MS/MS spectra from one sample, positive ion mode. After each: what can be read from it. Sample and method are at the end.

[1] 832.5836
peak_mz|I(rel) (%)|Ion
832.583|100|C48H83NO8P+ (precursor)
184.072|20|C5H15NO4P+
830.567|19|
649.520|15|
773.507|13|C45H74O8P+ (loss of C3H9N)
146.980|12|
774.513|9|
650.518|6|
627.531|5|C41H71O4+
647.504|5|
What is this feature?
Likely formula C48H82NO8P ([M+H]+, ion C48H83NO8P+). This scan alone may not settle the call. (p = 0.86). It comes off at 733 s.

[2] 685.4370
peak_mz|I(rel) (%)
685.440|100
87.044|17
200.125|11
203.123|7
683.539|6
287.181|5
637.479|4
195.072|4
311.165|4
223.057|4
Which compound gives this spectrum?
Tentative composition C42H63NaO4P+. This ion alone may not settle the call. It comes off at 735 s.

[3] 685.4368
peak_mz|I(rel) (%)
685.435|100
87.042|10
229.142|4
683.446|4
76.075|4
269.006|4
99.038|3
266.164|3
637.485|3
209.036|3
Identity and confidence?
Tentative composition C42H63NaO4P+. This ion alone may not settle the call. It comes off at 736 s.

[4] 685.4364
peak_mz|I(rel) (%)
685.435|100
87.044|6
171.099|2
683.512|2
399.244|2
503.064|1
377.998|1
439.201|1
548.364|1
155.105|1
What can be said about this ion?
Tentative composition C42H63NaO4P+. This ion alone may not settle the call. It comes off at 738 s.

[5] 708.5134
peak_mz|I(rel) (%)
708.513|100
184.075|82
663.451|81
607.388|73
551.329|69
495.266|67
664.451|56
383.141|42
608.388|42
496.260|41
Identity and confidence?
Losses from the precursor: C2H7N to 663.451. It comes off at 741 s.

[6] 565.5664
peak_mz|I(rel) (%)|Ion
565.568|100|C36H73N2O2+ (precursor)
310.310|88|C20H40NO+
282.279|83|C18H36NO+
562.527|17|
281.294|16|C18H37N2+
311.313|15|
327.338|15|C20H43N2O+
299.300|13|
309.324|8|C20H41N2+
283.283|8|
Best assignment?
[M+H]+ of C36H72N2O2; a weak lead is N-[2-(hexadecanoylamino)ethyl]octadecanamide, CCCCCCCCCCCCCCCCCC(=O)NCCNC(=O)CCCCCCCCCCCCCCC or something close to it. (p = 0.54). It comes off at 756 s.
Candidates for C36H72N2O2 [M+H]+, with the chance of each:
- N-[2-(hexadecanoylamino)ethyl]octadecanamide, CCCCCCCCCCCCCCCCCC(=O)NCCNC(=O)CCCCCCCCCCCCCCC, p=0.54
- other, p=0.46

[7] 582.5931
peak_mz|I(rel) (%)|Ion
282.278|100|C18H36NO+
537.534|57|C34H69N2O2+ (loss of C2H7N)
299.305|34|C18H39N2O+
538.541|20|
283.282|16|
281.295|14|C18H37N2+
300.306|9|
539.530|5|
579.603|3|
438.058|3|
What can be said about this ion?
[M+NH4]+ of C36H72N2O2; a weak lead is N-[2-(hexadecanoylamino)ethyl]octadecanamide, CCCCCCCCCCCCCCCCCC(=O)NCCNC(=O)CCCCCCCCCCCCCCC or something close to it. (p = 0.69). It comes off at 757 s.
Candidates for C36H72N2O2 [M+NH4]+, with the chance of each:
- N-[2-(hexadecanoylamino)ethyl]octadecanamide, CCCCCCCCCCCCCCCCCC(=O)NCCNC(=O)CCCCCCCCCCCCCCC, p=0.69
- other, p=0.31

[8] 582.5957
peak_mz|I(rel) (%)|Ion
282.278|100|C18H36NO+
537.536|92|C34H69N2O2+ (loss of C2H7N)
538.540|39|
281.292|27|
299.301|22|
283.278|17|
300.313|13|
539.542|8|
215.140|5|
580.613|5|
Annotation?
Likely N-[2-(hexadecanoylamino)ethyl]octadecanamide, CCCCCCCCCCCCCCCCCC(=O)NCCNC(=O)CCCCCCCCCCCCCCC or a close isomer (C36H72N2O2, [M+NH4]+). (p = 0.72). It comes off at 758 s.
Candidates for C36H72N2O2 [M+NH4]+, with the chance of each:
- N-[2-(hexadecanoylamino)ethyl]octadecanamide, CCCCCCCCCCCCCCCCCC(=O)NCCNC(=O)CCCCCCCCCCCCCCC, p=0.72
- other, p=0.28

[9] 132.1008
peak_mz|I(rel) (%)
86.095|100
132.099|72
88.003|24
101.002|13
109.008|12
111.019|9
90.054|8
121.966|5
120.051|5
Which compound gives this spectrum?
Losses from the precursor: CH2O2 to 86.095. It comes off at 759 s.

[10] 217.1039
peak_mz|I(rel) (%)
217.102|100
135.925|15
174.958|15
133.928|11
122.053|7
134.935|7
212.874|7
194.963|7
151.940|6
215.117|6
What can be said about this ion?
Likely inorganic or metal-containing ion. This scan alone may not settle the call. (p = 0.76). It comes off at 760 s.

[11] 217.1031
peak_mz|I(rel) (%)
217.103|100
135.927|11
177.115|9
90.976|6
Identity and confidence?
Likely inorganic or metal-containing ion. This scan alone may not settle the call. (p = 0.71). It comes off at 762 s.

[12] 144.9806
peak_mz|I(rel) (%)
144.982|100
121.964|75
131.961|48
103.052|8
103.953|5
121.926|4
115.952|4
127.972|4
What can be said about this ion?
Likely inorganic or metal-containing ion. (p = 0.80). It comes off at 764 s.

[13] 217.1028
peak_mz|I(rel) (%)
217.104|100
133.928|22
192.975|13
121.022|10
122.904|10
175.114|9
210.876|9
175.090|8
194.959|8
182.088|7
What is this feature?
Likely inorganic or metal-containing ion. This scan alone may not settle the call. (p = 0.56). It comes off at 765 s.

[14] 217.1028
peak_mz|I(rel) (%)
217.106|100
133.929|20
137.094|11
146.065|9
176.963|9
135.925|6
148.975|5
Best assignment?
Likely inorganic or metal-containing ion. This scan alone may not settle the call. (p = 0.60). It comes off at 768 s.

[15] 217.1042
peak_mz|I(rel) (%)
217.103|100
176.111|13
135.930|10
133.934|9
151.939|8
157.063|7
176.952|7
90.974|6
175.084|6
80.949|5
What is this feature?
Likely inorganic or metal-containing ion. This scan alone may not settle the call. (p = 0.71). It comes off at 771 s.

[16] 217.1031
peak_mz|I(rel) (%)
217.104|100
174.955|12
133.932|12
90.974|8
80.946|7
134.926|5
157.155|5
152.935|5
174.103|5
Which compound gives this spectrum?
Likely inorganic or metal-containing ion. This scan alone may not settle the call. (p = 0.70). It comes off at 773 s.

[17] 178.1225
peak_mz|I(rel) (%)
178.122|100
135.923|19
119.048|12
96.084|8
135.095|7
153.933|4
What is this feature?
Tentative composition C11H16NO+. It comes off at 778 s.

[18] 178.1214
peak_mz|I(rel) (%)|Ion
178.122|100|C11H16NO+ (precursor)
119.049|17|C8H7O+ (loss of C3H9N)
135.926|4|
155.934|4|
Which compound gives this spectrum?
Tentative composition C11H16NO+. (p = 0.52). It comes off at 779 s.

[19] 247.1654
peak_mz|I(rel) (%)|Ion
124.086|100|C6H10N3+
247.168|74|C12H19N6+ (precursor)
125.090|30|
165.114|14|C8H13N4+ (loss of C4H6N2)
189.117|14|
182.966|10|
219.110|9|
117.957|7|
237.896|7|
189.090|7|
Best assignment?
Tentative composition C12H19N6+. This scan alone may not settle the call. (p = 0.90). It comes off at 779 s.

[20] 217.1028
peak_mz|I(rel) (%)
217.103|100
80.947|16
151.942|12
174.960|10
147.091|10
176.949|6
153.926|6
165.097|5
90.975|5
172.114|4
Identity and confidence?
Likely inorganic or metal-containing ion. This scan alone may not settle the call. (p = 0.73). It comes off at 781 s.

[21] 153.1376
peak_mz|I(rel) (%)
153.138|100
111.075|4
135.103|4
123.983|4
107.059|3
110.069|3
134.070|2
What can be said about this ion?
Tentative composition C9H17N2+. This scan alone may not settle the call. It comes off at 783 s.

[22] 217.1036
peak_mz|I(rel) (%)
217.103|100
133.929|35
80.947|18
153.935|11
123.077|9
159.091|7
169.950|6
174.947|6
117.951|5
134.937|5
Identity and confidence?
Likely inorganic or metal-containing ion. This scan alone may not settle the call. (p = 0.77). It comes off at 786 s.

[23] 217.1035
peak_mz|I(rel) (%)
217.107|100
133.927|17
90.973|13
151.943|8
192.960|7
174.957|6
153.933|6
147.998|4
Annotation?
Likely inorganic or metal-containing ion. This scan alone may not settle the call. (p = 0.76). It comes off at 789 s.

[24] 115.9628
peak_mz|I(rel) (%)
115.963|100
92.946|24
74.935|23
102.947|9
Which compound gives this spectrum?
Likely inorganic or metal-containing ion. This scan alone may not settle the call. (p = 0.76). It comes off at 793 s.

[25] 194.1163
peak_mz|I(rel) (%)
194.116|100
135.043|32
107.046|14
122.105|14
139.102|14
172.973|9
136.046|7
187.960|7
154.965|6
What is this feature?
Ion formula C11H16NO2+; adduct and structure open. This scan alone may not settle the call. It comes off at 793 s.

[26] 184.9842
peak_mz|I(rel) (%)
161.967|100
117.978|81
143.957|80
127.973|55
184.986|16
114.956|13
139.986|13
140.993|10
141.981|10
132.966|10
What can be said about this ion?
Likely inorganic or metal-containing ion. (p = 0.80). It comes off at 794 s.

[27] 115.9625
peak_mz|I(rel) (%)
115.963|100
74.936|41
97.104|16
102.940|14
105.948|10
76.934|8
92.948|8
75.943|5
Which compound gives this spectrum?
Likely inorganic or metal-containing ion. This scan alone may not settle the call. (p = 0.57). It comes off at 794 s.

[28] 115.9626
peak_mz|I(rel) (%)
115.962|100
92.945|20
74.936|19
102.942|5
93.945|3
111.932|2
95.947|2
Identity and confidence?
Likely inorganic or metal-containing ion. This scan alone may not settle the call. (p = 0.57). It comes off at 795 s.

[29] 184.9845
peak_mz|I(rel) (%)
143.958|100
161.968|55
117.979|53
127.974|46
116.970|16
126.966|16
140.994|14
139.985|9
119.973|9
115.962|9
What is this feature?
Likely inorganic or metal-containing ion. (p = 0.80). It comes off at 795 s.

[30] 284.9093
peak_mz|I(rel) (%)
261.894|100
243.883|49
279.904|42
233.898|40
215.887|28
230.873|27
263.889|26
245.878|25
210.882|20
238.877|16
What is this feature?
Likely inorganic or metal-containing ion. (p = 0.80). It comes off at 795 s.

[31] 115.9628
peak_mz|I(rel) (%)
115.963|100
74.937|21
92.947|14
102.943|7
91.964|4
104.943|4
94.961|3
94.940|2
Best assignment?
Likely inorganic or metal-containing ion. This scan alone may not settle the call. (p = 0.53). It comes off at 796 s.

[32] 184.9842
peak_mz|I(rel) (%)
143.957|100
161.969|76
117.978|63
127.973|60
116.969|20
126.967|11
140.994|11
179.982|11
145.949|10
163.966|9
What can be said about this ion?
Likely inorganic or metal-containing ion. (p = 0.80). It comes off at 796 s.

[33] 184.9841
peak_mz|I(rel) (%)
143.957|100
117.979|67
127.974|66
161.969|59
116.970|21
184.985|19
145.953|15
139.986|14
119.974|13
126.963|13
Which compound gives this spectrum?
Likely inorganic or metal-containing ion. (p = 0.80). It comes off at 797 s.

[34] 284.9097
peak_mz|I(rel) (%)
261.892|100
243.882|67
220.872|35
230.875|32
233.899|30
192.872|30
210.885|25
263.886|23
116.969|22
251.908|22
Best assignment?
Likely inorganic or metal-containing ion. This scan alone may not settle the call. (p = 0.78). It comes off at 797 s.

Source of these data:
MS platform: maXis
Run type: blank
Dataset: CalTech murine model autism study
MassIVE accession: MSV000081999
